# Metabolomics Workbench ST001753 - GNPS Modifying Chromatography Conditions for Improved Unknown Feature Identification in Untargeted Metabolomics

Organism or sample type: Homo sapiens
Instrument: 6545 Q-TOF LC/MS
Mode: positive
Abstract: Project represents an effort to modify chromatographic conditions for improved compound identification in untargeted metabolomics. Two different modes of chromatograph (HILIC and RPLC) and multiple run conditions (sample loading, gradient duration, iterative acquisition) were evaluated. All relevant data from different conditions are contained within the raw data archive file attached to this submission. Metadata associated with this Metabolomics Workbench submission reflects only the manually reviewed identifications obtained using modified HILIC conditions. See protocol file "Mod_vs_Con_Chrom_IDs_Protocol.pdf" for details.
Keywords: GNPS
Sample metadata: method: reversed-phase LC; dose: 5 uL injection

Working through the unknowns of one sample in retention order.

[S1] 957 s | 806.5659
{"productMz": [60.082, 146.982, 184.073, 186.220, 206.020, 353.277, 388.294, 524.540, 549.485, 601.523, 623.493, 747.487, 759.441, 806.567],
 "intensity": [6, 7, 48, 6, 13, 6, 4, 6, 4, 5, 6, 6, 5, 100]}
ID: Likely the lipid PC 38:6 (C46H80NO8P, [M+H]+).
Fragment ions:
m/z 806.567 C46H81NO8P+ precursor
m/z 549.485 C35H65O4+
m/z 524.540 C34H70NO2+
m/z 388.294 C21H43NO3P+
m/z 206.020 C6H9NO5P+
m/z 186.220 C12H28N+
m/z 184.073 C5H15NO4P+
m/z 60.082 C3H10N+

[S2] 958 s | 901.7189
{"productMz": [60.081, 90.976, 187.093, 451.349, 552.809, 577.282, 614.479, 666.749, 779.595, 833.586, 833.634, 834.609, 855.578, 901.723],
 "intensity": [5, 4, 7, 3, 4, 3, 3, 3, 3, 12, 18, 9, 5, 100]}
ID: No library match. No formula scored well. Low-mass fragments fit 60.081 C3H10N+.

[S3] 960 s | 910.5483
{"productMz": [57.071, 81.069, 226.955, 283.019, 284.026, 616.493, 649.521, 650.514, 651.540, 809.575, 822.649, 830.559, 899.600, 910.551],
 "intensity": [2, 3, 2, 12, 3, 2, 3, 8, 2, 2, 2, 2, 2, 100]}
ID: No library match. No formula scored well. Low-mass fragments fit 81.069 C6H9+.

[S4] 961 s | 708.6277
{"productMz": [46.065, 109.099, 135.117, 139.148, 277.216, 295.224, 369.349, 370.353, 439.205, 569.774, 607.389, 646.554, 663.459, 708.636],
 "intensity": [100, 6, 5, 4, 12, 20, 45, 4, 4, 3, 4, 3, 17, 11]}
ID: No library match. Formula candidates: C47H82NO3+ (score 0.52, explains 63%). Assuming C47H82NO3+: peaks explained: 369.349 C27H45+, 295.224 C18H31O3+, 277.216 C18H29O2+, 139.148 C10H19+, 135.117 C10H15+.

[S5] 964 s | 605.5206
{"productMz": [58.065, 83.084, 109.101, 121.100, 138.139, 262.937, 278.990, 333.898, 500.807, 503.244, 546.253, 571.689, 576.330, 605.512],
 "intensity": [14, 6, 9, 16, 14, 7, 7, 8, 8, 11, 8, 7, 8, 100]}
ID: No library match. No formula scored well. Low-mass fragments fit 109.101 C8H13+, 58.065 C3H8N+.

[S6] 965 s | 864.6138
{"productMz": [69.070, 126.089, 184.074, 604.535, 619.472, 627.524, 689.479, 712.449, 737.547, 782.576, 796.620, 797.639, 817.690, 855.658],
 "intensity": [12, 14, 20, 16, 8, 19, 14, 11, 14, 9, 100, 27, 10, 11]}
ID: Ion formula probably C49H87NO9P+.
Fragment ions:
m/z 737.547 C43H78O7P+
m/z 712.449 C38H67NO9P+
m/z 69.070 C5H9+

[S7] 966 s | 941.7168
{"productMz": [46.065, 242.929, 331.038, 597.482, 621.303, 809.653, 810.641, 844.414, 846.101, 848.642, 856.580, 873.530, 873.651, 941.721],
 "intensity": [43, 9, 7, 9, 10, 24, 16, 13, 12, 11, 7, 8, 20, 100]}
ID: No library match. No formula scored well. Precursor loses C5H8 to 873.651. Low-mass fragments fit 46.065 C2H8N+.

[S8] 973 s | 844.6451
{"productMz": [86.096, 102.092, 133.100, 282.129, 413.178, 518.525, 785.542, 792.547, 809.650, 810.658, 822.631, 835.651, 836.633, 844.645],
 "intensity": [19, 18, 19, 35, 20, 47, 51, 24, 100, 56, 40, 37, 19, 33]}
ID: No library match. No formula scored well. Precursor loses H2S to 810.658. Low-mass fragments fit 102.092 C5H12NO+, 86.096 C5H12N+. Commonly read as 86.096 (leucine or isoleucine immonium), though other structures fit.

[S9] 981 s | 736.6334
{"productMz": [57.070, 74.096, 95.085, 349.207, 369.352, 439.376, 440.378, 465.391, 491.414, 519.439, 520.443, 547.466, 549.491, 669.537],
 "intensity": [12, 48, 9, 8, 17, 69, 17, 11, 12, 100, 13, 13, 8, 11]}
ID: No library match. No formula scored well. Low-mass fragments fit 74.096 C4H12N+, 57.070 C4H9+.

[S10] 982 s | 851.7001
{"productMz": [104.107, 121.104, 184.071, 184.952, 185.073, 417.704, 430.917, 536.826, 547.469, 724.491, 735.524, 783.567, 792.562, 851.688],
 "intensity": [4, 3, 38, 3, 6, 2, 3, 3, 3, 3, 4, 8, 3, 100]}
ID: Ion formula probably C50H96N2O6P+.

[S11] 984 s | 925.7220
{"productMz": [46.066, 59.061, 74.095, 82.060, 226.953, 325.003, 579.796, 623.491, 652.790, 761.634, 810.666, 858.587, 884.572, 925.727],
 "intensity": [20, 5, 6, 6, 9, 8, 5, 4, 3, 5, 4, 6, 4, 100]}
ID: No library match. No formula scored well. Low-mass fragments fit 74.095 C4H12N+, 59.061 C2H7N2+, 46.066 C2H8N+.

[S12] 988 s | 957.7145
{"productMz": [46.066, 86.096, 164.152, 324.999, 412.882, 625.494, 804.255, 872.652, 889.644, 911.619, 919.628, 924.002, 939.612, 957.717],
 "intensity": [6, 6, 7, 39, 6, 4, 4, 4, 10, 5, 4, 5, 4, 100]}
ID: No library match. No formula scored well. Low-mass fragments fit 86.096 C5H12N+, 46.066 C2H8N+.

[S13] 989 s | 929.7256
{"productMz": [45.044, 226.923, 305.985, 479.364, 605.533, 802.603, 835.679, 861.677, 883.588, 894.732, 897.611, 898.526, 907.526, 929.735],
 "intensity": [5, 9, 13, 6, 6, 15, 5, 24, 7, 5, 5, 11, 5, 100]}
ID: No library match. No formula scored well.

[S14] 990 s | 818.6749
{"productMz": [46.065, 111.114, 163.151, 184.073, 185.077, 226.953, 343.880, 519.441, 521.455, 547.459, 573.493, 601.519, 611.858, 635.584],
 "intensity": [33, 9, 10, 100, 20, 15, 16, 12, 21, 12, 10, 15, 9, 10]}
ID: Ion formula probably C45H93N3O7P+.
Fragment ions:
m/z 184.073 C5H15NO4P+
m/z 46.065 C2H8N+

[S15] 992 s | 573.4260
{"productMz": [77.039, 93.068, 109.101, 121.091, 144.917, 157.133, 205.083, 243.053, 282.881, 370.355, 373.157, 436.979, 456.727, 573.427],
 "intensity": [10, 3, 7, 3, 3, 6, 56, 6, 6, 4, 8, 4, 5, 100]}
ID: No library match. No formula scored well. Low-mass fragments fit 109.101 C8H13+, 77.039 C6H5+.

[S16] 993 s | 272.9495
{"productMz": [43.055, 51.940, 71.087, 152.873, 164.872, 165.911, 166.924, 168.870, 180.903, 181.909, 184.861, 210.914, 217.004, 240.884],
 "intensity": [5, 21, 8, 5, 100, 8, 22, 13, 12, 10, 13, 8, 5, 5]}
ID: Likely inorganic or metal-containing ion. A better scan would help confirm this.

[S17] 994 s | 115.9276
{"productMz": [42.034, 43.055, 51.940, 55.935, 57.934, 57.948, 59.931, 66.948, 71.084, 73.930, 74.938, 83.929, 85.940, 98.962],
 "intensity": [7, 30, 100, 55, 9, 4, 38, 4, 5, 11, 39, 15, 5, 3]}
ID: Likely inorganic or metal-containing ion.

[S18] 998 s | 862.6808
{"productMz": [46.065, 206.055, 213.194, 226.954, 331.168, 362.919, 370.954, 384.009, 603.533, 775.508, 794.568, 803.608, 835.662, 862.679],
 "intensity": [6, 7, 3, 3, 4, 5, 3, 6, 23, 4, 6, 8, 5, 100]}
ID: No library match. No formula scored well. Precursor loses C3H9N to 803.608. Low-mass fragments fit 46.065 C2H8N+.

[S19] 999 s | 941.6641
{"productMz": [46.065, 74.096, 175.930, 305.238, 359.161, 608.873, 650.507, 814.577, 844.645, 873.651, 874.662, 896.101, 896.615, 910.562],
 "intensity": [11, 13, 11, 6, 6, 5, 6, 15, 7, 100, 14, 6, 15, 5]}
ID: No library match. No formula scored well. Low-mass fragments fit 74.096 C4H12N+, 46.065 C2H8N+.

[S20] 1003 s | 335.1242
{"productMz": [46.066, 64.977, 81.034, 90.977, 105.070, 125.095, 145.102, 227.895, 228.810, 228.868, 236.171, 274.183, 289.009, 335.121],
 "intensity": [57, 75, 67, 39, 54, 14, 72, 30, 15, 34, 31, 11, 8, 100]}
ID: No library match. No formula scored well. Low-mass fragments fit 145.102 C11H13+, 105.070 C8H9+.

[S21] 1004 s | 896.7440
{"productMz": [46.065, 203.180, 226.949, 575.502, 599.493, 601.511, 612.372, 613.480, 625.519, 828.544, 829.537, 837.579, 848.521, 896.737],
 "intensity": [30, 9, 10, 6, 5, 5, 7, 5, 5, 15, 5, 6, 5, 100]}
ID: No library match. No formula scored well. Low-mass fragments fit 46.065 C2H8N+.

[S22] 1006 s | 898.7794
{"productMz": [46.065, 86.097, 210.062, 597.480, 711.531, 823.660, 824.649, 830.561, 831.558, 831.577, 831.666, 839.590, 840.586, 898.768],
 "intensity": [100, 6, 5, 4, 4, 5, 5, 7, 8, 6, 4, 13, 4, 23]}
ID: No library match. No formula scored well. Low-mass fragments fit 86.097 C5H12N+, 46.065 C2H8N+.

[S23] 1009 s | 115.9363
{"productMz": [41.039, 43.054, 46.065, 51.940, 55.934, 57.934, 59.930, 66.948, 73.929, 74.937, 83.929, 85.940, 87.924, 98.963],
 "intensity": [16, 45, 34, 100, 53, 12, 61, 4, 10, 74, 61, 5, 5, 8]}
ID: Likely inorganic or metal-containing ion.

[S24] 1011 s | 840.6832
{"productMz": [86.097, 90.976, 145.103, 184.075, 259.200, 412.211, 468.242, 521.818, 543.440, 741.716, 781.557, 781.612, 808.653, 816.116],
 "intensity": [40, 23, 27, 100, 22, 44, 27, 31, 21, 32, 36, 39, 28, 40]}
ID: A weak lead: PC 41:1, C49H96NO8P, [M+H-H2O]+.

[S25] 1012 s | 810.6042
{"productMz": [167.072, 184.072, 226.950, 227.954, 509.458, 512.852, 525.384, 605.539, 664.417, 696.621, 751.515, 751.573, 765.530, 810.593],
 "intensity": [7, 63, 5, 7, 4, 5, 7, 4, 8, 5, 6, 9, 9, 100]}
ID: Likely the lipid PC 38:4 (C46H84NO8P, [M+H]+).
Fragment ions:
m/z 810.593 C46H85NO8P+ precursor
m/z 509.458 C32H61O4+
m/z 184.072 C5H15NO4P+
m/z 167.072 C12H9N+•

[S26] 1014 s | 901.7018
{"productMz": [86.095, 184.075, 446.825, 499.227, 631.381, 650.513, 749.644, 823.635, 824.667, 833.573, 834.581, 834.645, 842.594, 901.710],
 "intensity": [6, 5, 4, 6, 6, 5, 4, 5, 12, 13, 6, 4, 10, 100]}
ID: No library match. No formula scored well. Low-mass fragments fit 86.095 C5H12N+.

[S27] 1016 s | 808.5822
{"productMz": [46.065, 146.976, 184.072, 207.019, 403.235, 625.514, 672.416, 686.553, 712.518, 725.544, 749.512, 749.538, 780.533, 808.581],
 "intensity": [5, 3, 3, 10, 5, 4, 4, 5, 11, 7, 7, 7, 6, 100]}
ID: A weak lead: PC 36:2, C44H84NO8P, [M+Na]+.
Fragment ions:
m/z 808.581 C44H84NNaO8P+ precursor
m/z 749.512 C41H75NaO8P+ (loss of C3H9N)
m/z 207.019 C8H9NaO3P+
m/z 46.065 C2H8N+

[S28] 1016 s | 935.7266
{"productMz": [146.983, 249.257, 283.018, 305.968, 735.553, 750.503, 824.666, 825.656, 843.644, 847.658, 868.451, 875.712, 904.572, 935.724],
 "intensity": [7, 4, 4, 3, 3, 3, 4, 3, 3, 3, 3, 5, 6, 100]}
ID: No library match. No formula scored well.

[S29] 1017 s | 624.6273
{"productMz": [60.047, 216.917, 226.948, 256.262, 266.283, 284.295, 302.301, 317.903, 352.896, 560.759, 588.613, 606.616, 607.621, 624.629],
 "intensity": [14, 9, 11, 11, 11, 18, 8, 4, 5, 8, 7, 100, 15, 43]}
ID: A weak lead: Cer 40:0;O2, C40H81NO3, [M+H]+. A better scan would help confirm this.
Fragment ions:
m/z 624.629 C40H82NO3+ precursor
m/z 606.616 C40H80NO2+ (loss of H2O)
m/z 284.295 C18H38NO+
m/z 266.283 C18H36N+
m/z 256.262 C16H34NO+
